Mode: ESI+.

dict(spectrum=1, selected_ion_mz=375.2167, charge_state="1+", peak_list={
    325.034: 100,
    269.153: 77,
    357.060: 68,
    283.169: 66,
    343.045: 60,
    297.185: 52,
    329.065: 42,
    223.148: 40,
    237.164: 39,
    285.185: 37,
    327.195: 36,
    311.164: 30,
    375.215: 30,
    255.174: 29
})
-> Ion formula probably C22H31O5+. Another ion of the same compound would help confirm this. Elutes at 32.9 min.
Peak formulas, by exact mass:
  223.148 = C17H19+
  237.164 = C18H21+
  269.153 = C18H21O2+
  283.169 = C19H23O2+ loss of C3H8O3
  285.185 = C19H25O2+ loss of C3H6O3
  297.185 = C20H25O2+ loss of C2H6O3
  311.164 = C20H23O3+ loss of C2H8O2
  327.195 = C21H27O3+ loss of CH4O2
  375.215 = C22H31O5+ precursor

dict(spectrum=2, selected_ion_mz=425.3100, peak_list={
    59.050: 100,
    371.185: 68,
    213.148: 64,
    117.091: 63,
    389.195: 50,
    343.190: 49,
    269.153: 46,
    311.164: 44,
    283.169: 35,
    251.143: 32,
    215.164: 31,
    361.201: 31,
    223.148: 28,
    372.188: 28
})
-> [M+H]+ of C21H44O8; a weak lead is PPG (7), CC(O)COC(C)COC(C)COC(C)COC(C)COC(C)COC(C)CO or something close to it. Much of the strong signal is not assigned to this ion. Elutes at 32.9 min.

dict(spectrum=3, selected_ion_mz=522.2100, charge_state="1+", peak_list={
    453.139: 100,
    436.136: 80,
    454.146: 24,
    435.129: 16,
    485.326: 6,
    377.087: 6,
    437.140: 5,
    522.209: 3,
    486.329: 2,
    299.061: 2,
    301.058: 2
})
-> Ion formula probably C27H33NNaO8+. Elutes at 33.0 min.
Peak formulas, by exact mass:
  435.129 = C22H22NNaO7+•
  436.136 = C22H23NNaO7+ loss of C5H10O
  453.139 = C22H24NNaO8+•
  522.209 = C27H33NNaO8+ precursor

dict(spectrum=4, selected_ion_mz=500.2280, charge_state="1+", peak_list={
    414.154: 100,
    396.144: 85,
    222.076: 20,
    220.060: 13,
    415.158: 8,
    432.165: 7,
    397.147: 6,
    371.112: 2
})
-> C27H34NO8+; most likely C27H33NO8 as [M+H]+. No structure assigned. Elutes at 33.1 min.
Peak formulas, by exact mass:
  220.060 = C11H10NO4+
  222.076 = C11H12NO4+
  396.144 = C22H22NO6+
  432.165 = C22H26NO8+ loss of C5H8

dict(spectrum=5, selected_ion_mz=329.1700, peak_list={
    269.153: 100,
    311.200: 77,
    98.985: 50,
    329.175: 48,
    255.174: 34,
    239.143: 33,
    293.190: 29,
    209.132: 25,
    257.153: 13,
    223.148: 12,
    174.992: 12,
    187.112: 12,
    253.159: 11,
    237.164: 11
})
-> Unknown. Elutes at 33.2 min.

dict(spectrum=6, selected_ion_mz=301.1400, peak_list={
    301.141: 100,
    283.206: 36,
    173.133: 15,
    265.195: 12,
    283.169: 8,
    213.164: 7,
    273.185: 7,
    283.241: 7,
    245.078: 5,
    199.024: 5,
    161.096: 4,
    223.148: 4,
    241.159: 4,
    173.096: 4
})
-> Mass differences fit C4H8 to 245.078. Low-mass fragments fit 173.133 C13H17+. Elutes at 33.2 min.

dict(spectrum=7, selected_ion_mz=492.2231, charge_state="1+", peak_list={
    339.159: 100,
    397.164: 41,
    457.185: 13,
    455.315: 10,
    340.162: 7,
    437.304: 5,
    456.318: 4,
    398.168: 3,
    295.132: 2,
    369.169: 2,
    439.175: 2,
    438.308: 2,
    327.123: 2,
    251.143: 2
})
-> Ion formula probably C25H34NO9+. Elutes at 33.2 min.

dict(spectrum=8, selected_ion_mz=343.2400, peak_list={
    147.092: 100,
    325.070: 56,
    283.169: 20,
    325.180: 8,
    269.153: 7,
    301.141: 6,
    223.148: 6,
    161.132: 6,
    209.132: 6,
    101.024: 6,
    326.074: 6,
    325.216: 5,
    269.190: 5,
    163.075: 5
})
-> Low-mass fragments fit 161.132 C12H17+, 101.024 C4H5O3+. Elutes at 33.2 min.

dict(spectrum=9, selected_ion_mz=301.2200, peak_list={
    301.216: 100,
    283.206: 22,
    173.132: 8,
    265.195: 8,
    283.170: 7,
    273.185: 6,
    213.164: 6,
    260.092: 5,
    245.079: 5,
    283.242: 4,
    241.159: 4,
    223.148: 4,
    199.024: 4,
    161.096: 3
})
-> Not annotated. Elutes at 33.2 min.

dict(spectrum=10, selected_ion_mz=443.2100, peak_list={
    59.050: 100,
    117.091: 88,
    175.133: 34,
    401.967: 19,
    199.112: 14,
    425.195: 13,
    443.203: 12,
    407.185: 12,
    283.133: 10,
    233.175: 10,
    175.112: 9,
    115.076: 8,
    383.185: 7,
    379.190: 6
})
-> Low-mass fragments fit 117.091 C6H13O2+, 115.076 C6H11O2+, 59.050 C3H7O+. Elutes at 33.3 min.

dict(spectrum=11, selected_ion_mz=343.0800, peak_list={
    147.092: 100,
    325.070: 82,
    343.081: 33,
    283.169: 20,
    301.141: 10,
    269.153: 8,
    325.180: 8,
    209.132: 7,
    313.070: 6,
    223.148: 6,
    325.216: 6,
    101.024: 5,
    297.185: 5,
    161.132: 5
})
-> Mass differences fit H2O to 325.070. Low-mass fragments fit 147.092 C9H11N2+, 101.024 C4H5O3+. Elutes at 33.3 min.

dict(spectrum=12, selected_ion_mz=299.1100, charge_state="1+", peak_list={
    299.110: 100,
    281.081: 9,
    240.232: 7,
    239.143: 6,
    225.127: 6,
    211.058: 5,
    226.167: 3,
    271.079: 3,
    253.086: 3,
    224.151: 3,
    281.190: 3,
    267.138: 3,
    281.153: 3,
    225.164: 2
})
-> Likely calcium adduct ion: CaC12H23N2O2S+. Elutes at 33.3 min.

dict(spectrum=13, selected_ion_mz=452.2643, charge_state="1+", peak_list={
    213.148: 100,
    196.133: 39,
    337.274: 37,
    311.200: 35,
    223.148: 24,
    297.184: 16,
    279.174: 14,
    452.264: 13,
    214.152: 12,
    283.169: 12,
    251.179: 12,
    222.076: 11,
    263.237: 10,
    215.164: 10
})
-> Ion formula probably C24H38NO7+. Elutes at 33.3 min.
Peak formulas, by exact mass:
  196.133 = C11H18NO2+
  213.148 = C12H21O3+
  215.164 = C12H23O3+
  222.076 = C11H12NO4+
  223.148 = C17H19+
  263.237 = C18H31O+
  337.274 = C21H37O3+
  452.264 = C24H38NO7+ precursor

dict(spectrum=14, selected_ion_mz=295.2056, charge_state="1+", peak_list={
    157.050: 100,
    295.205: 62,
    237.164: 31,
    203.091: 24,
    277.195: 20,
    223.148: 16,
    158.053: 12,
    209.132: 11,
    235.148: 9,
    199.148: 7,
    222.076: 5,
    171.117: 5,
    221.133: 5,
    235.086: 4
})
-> Ion formula probably C21H27O+. Elutes at 33.4 min.

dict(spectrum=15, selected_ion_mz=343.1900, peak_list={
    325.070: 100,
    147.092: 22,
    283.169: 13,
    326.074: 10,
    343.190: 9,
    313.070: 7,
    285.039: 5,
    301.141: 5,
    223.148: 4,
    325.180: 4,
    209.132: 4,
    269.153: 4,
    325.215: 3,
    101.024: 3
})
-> Ion formula probably C21H27O4+. This scan alone may not settle the call. Much of the strong signal is not assigned to this ion. Elutes at 33.4 min.

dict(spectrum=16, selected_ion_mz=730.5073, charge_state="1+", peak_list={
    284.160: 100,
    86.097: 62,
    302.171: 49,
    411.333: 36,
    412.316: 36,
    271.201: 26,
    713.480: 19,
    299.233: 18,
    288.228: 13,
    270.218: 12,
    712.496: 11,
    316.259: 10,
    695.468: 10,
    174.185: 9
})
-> Low-mass fragments fit 86.097 C5H12N+. Possible markers: 86.097 (leucine or isoleucine immonium). Elutes at 33.4 min.

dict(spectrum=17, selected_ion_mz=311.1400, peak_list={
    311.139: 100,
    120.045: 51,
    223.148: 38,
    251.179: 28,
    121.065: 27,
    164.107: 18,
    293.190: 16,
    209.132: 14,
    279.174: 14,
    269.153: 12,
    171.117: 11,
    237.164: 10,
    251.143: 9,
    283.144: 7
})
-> Low-mass fragments fit 171.117 C13H15+, 121.065 C8H9O+. Elutes at 33.5 min.

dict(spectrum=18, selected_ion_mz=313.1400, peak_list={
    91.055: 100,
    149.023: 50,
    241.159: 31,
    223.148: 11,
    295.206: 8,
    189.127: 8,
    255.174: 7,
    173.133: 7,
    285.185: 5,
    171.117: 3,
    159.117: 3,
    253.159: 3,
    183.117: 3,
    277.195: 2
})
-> Low-mass fragments fit 173.133 C13H17+, 91.055 C7H7+. Possible markers: 91.055 (benzyl or tropylium). Elutes at 33.5 min.

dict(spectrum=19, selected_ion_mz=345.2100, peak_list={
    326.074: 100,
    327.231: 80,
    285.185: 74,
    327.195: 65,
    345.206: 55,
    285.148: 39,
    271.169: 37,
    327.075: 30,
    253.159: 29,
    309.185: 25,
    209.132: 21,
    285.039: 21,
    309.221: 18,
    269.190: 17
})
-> No confident match or formula. Elutes at 33.5 min.

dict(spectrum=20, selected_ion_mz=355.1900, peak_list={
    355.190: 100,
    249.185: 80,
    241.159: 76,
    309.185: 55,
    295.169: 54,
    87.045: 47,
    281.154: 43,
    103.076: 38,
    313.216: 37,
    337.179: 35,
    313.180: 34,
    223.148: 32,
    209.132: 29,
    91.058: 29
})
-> Ion formula C22H27O4+; adduct and structure open. Elutes at 33.5 min.
Peak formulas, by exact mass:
  87.045 = C4H7O2+
  103.076 = C5H11O2+
  209.132 = C16H17+
  223.148 = C17H19+
  241.159 = C17H21O+
  281.154 = C19H21O2+ loss of C3H6O2
  295.169 = C20H23O2+ loss of C2H4O2
  309.185 = C21H25O2+ loss of CH2O2
  313.180 = C20H25O3+ loss of C2H2O
  355.190 = C22H27O4+ precursor

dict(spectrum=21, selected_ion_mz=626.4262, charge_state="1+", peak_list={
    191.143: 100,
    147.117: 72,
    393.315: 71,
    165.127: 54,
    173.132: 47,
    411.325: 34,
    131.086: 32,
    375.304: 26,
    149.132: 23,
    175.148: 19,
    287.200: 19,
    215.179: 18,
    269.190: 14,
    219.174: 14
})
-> C34H60NO9+; most likely C34H56O9 as [M+NH4]+. No structure assigned. Elutes at 33.5 min.
Peak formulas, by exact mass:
  131.086 = C10H11+
  147.117 = C11H15+
  149.132 = C11H17+
  165.127 = C11H17O+
  173.132 = C13H17+
  175.148 = C13H19+
  191.143 = C13H19O+
  215.179 = C16H23+
  219.174 = C15H23O+
  287.200 = C19H27O2+

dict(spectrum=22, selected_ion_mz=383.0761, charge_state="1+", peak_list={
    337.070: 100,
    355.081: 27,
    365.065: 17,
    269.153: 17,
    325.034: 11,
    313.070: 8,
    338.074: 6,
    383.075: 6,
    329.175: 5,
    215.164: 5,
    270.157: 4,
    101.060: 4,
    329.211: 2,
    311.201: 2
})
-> C20H15O8+; most likely C20H14O8 as [M+H]+. No structure assigned. Elutes at 33.6 min.

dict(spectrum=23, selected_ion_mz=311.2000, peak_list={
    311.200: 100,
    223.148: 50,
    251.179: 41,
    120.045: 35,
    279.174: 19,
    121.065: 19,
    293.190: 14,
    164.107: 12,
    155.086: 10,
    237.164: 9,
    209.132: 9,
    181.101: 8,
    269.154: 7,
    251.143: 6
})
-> Ion formula probably C21H27O2+. Another ion of the same compound would help confirm this. Elutes at 33.7 min.
Peak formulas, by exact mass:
  121.065 = C8H9O+
  155.086 = C12H11+
  181.101 = C14H13+
  209.132 = C16H17+
  223.148 = C17H19+ loss of C4H8O2
  237.164 = C18H21+ loss of C3H6O2
  251.143 = C18H19O+ loss of C3H8O
  251.179 = C19H23+ loss of C2H4O2
  269.154 = C18H21O2+ loss of C3H6
  279.174 = C20H23O+ loss of CH4O
  293.190 = C21H25O+ loss of H2O
  311.200 = C21H27O2+ precursor

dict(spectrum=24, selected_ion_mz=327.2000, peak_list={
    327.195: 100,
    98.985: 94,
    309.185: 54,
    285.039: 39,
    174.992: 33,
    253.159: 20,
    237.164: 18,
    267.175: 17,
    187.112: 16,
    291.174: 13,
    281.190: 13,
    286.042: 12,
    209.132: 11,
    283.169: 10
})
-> Not annotated. Elutes at 33.7 min.

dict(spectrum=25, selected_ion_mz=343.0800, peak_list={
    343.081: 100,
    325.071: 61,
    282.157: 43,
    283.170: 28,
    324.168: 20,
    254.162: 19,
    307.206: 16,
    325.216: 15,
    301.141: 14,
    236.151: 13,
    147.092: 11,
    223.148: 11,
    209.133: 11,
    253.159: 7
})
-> Mass differences fit H2O to 325.071. Low-mass fragments fit 147.092 C9H11N2+. Elutes at 33.8 min.

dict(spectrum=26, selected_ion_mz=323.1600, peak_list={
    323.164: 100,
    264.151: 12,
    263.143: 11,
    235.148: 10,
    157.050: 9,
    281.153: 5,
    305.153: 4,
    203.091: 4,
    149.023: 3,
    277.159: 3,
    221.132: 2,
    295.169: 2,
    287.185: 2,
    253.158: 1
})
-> Mass differences fit HCl to 287.185. Elutes at 33.8 min.

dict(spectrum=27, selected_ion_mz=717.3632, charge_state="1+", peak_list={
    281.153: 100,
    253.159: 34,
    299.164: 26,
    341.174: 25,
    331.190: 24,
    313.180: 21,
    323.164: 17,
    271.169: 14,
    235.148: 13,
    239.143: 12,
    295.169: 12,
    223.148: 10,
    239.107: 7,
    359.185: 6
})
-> Ion formula probably C42H53O10+. Elutes at 33.9 min.
Peak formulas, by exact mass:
  223.148 = C17H19+
  235.148 = C18H19+
  239.107 = C16H15O2+
  239.143 = C17H19O+
  253.159 = C18H21O+
  271.169 = C18H23O2+
  281.153 = C19H21O2+
  295.169 = C20H23O2+
  299.164 = C19H23O3+
  313.180 = C20H25O3+
  323.164 = C21H23O3+
  331.190 = C20H27O4+
  341.174 = C21H25O4+
  359.185 = C21H27O5+

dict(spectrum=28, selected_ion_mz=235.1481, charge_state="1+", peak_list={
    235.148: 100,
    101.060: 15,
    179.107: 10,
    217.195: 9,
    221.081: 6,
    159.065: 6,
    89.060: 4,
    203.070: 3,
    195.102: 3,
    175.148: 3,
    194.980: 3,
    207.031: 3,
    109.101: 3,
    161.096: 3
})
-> Ion formula probably C18H19+. Another ion of the same compound would help confirm this. Elutes at 33.9 min.

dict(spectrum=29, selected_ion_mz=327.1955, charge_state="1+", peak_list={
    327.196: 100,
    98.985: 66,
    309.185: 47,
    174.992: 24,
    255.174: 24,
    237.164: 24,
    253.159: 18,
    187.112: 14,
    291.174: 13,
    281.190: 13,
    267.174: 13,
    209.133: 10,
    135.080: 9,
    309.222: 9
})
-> Ion formula C21H27O3+; adduct and structure open. Elutes at 33.9 min.
Possible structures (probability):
  Hydrocortisone, CC12CCC(=O)C=C1CCC1C2C(O)CC2(C)C1CCC2(O)C(=O)CO as [M+H-2H2O]+, p=0.25
  CC(=O)C1CCC2(O)C3=CC(=O)C4CC(O)CCC4(C)C3CC(O)C12C as [M+H-2H2O]+, p=0.08
  Anecortave, CC12CCC(=O)C=C1CCC1C2=CCC2(C)C1CCC2(O)C(=O)CO as [M+H-H2O]+, p=0.05
  other, p=0.62
Peak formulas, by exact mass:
  135.080 = C9H11O+
  187.112 = C13H15O+
  209.133 = C16H17+
  237.164 = C18H21+ loss of C3H6O3
  253.159 = C18H21O+ loss of C3H6O2
  255.174 = C18H23O+ loss of C3H4O2
  267.174 = C19H23O+ loss of C2H4O2
  281.190 = C20H25O+ loss of CH2O2
  291.174 = C21H23O+ loss of 2 H2O
  309.185 = C21H25O2+ loss of H2O
  327.196 = C21H27O3+ precursor

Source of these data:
Species: Aspergillus nidulans
Instrument: Q Exactive
Preparation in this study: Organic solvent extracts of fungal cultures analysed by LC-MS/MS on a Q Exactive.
Run details: genotype: wild type; strain: FGSC A4; extract: organic solvent extract
Title: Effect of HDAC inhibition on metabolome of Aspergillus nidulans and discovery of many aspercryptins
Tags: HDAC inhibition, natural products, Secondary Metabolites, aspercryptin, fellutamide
